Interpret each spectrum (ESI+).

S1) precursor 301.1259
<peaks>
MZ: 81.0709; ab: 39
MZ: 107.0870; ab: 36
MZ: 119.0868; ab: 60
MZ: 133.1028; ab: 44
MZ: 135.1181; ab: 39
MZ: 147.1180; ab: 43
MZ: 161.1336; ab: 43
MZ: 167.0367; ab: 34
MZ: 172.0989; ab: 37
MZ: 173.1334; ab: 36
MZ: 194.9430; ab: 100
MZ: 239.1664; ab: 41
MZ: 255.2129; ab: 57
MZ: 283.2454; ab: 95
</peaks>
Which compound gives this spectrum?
Small ions: 173.1334 C13H17+. tR 3.5 min.

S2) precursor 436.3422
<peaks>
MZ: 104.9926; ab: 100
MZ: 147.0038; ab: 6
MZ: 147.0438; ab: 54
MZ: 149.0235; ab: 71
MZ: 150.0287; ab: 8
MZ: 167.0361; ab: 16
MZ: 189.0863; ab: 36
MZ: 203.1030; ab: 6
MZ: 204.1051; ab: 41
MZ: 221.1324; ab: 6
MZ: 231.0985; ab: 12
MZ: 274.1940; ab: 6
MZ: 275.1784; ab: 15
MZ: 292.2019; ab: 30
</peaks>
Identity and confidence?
Ion formula probably C26H46NO4+. Some main peaks are unassigned, so the spectrum may be mixed. tR 3.5 min.

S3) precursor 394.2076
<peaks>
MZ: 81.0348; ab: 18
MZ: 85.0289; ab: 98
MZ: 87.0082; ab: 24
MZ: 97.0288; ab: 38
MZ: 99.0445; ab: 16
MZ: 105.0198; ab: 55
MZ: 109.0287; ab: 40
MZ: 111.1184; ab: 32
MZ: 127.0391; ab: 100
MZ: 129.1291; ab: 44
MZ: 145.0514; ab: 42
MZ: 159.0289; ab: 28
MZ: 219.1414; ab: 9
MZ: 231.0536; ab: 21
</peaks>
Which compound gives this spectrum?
Small ions: 145.0514 C7H5N4+, 127.0391 C6H7O3+, 109.0287 C6H5O2+, 99.0445 C5H7O2+, 97.0288 C5H5O2+, 87.0082 C3H3O3+, 85.0289 C4H5O2+. tR 3.4 min.

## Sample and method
Organism: Zea mays
Acquired on: Q-Exactive
Study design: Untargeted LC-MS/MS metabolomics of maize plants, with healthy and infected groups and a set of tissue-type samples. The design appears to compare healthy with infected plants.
Method: Q-Exactive LC-MS/MS
Data set: 3D-Maize I
